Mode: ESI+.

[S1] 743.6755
667.6080: 72%; 674.2900: 12%; 675.4255: 4%; 685.6080: 100% "C46H80NNaO+•"; 724.7766: 3%; 725.6302: 13%; 726.5215: 4%
Annotation: Tentative composition C49H88N2NaO+. A better scan would help confirm this. RT 31.9 min.

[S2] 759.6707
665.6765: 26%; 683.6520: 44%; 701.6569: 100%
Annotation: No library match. Tentative formulas, best first: C44H92N2O5P+, score 0.16. RT 32.5 min.

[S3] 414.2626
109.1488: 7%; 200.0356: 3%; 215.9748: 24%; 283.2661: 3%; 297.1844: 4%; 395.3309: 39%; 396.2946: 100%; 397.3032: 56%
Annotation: Composition C25H36NO4+; not identified further. A better scan would help confirm this. Some main peaks are unassigned, so the spectrum may be mixed. RT 32.0 min.

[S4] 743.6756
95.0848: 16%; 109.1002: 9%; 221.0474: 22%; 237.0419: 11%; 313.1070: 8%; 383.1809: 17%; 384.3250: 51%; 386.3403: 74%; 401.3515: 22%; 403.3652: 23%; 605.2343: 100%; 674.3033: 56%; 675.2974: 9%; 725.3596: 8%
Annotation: Tentative composition C49H88N2NaO+. A better scan would help confirm this. RT 32.3 min.

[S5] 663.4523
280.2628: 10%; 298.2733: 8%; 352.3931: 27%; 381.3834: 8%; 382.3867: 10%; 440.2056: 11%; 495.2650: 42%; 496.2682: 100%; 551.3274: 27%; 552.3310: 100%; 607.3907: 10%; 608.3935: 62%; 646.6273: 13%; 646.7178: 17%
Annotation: Composition C42H64O4P+; not identified further. RT 32.5 min.

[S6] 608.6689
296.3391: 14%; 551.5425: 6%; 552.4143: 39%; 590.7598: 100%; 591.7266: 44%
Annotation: Likely inorganic or metal-containing ion. A better scan would help confirm this. RT 32.0 min.

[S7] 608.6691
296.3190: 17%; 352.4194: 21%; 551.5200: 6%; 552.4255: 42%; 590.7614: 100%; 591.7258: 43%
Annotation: Likely inorganic or metal-containing ion. RT 32.3 min.

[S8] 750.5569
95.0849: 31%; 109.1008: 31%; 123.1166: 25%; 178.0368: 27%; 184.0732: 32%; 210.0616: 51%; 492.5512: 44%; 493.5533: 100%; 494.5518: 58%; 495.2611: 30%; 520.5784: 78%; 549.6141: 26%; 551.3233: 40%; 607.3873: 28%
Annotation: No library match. Formula: undetermined. Fragments with one fitting formula: 123.1166 C9H15+, 109.1008 C8H13+, 95.0849 C7H11+. RT 32.4 min.

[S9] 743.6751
95.0848: 19% "C7H11+"; 97.1004: 14% "C7H13+"; 109.1007: 22% "C8H13+"; 123.1163: 12% "C9H15+"; 221.0480: 22%; 237.0424: 14%; 383.1785: 13%; 384.3246: 63% "C26H42NO+"; 386.3413: 63% "C26H44NO+"; 401.3513: 21% "C26H45N2O+"; 403.3641: 13% "C24H48N2NaO+"; 577.2384: 16%; 605.2344: 100%; 674.3050: 51%
Annotation: Tentative composition C49H88N2NaO+. A better scan would help confirm this. RT 32.1 min.

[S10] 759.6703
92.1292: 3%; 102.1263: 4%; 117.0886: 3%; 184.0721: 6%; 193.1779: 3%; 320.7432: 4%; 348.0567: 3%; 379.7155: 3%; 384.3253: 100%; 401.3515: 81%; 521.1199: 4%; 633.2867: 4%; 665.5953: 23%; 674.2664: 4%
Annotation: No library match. Tentative formulas, best first: C44H92N2O5P+, score 0.12. RT 31.9 min.

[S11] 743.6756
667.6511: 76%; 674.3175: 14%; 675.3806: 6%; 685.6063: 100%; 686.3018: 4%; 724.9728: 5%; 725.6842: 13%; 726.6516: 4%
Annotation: Tentative composition C49H88N2NaO+. A better scan would help confirm this. RT 32.3 min.

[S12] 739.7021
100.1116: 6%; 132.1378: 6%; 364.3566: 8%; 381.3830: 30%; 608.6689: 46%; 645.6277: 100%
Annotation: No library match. Tentative formulas, best first: C49H91N2O2+, score 0.46. Fragments with one fitting formula: 132.1378 C7H18NO+, 100.1116 C6H14N+. RT 32.2 min.

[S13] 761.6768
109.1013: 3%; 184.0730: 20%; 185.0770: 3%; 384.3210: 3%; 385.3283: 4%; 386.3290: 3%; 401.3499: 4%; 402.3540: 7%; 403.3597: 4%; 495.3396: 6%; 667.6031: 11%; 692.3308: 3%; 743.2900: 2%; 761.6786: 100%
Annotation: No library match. Formula: undetermined. Fragments with one fitting formula: 109.1013 C8H13+. RT 32.0 min.

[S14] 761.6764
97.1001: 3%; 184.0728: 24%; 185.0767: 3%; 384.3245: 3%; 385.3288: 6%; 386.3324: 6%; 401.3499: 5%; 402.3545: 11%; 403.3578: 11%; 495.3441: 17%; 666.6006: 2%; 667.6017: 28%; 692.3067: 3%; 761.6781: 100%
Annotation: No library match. Formula: undetermined. Fragments with one fitting formula: 97.1001 C7H13+. RT 32.2 min.

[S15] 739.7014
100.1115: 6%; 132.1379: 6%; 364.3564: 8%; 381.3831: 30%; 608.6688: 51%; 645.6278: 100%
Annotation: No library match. Tentative formulas, best first: C49H91N2O2+, score 0.46; C44H91N4O4+, score 0.10. Fragments with one fitting formula: 132.1379 C7H18NO+, 100.1115 C6H14N+. RT 32.0 min.

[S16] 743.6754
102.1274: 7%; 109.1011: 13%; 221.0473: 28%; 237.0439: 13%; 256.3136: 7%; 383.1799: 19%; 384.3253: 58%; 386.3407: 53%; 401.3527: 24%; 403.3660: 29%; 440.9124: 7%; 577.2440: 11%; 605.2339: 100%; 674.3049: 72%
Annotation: Tentative composition C49H88N2NaO+. A better scan would help confirm this. RT 32.5 min.

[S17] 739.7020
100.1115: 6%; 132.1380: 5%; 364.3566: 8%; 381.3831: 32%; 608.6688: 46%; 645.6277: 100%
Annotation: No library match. Tentative formulas, best first: C49H91N2O2+, score 0.44. Fragments with one fitting formula: 100.1115 C6H14N+. RT 32.4 min.

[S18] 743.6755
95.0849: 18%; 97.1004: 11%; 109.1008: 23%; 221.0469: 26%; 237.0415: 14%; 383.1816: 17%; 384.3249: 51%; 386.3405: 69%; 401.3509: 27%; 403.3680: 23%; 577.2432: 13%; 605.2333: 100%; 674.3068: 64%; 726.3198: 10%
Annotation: Tentative composition C49H88N2NaO+. A better scan would help confirm this. RT 31.9 min.

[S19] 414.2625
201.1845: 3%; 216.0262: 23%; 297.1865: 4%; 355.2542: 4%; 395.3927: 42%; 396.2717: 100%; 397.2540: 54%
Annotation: Composition C25H36NO4+; not identified further. A better scan would help confirm this. Some main peaks are unassigned, so the spectrum may be mixed. RT 32.1 min.

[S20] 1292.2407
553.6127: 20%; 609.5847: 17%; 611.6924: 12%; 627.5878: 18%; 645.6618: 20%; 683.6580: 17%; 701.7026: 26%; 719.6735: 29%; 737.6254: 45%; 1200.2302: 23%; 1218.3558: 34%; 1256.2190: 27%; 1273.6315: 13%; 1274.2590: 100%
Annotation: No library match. Formula: undetermined. Precursor loses 2 H2O to 1256.2190. RT 31.9 min.

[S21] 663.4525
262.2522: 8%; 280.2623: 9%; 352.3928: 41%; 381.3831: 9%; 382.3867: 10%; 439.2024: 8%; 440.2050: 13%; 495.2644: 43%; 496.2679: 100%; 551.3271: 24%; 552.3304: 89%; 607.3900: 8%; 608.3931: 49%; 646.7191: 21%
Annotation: Composition C42H64O4P+; not identified further. Some main peaks are unassigned, so the spectrum may be mixed. RT 32.3 min.

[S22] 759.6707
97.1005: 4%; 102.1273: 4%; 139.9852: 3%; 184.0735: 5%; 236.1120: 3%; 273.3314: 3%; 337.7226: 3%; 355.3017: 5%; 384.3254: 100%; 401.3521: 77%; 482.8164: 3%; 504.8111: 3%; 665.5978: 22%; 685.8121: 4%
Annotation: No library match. Tentative formulas, best first: C44H92N2O5P+, score 0.26. RT 32.4 min.

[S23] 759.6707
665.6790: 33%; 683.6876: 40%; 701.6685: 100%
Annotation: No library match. Tentative formulas, best first: C44H92N2O5P+, score 0.10. RT 32.1 min.

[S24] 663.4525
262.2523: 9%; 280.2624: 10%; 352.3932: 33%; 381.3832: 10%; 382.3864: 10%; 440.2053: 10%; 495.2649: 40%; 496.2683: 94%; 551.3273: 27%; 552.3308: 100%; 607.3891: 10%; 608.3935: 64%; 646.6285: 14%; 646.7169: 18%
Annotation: Composition C42H64O4P+; not identified further. RT 32.1 min.

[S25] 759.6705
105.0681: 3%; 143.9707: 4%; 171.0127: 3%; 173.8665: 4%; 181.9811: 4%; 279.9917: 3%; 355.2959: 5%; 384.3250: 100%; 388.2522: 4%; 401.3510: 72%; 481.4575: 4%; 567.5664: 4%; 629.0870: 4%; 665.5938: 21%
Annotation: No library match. Tentative formulas, best first: C44H92N2O5P+, score 0.10. RT 32.2 min.

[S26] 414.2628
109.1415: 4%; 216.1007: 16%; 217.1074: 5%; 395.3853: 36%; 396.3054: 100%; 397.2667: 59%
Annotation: Composition C25H36NO4+; not identified further. A better scan would help confirm this. Some main peaks are unassigned, so the spectrum may be mixed. RT 32.5 min.

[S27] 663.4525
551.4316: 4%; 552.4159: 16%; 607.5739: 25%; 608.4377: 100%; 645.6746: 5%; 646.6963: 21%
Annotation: Composition C42H64O4P+; not identified further. A better scan would help confirm this. RT 32.3 min.

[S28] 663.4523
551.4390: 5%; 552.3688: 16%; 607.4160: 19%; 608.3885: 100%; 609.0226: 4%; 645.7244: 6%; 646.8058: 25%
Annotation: Composition C42H64O4P+; not identified further. A better scan would help confirm this. Some main peaks are unassigned, so the spectrum may be mixed. RT 32.0 min.

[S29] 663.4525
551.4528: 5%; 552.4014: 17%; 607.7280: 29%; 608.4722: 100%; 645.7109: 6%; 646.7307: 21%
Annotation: Composition C42H64O4P+; not identified further. A better scan would help confirm this. Some main peaks are unassigned, so the spectrum may be mixed. RT 32.2 min.

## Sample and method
Source given for the study: soil microbial community
Mass spectrometer: LTQ Orbitrap Velos Pro
This injection: material: arid grassland soil; treatment: rewetting with water to 19% gravimetric water; time: 90 min after wet-up; method: LC-MS/MS positive mode, reversed-phase lipidomics
Study: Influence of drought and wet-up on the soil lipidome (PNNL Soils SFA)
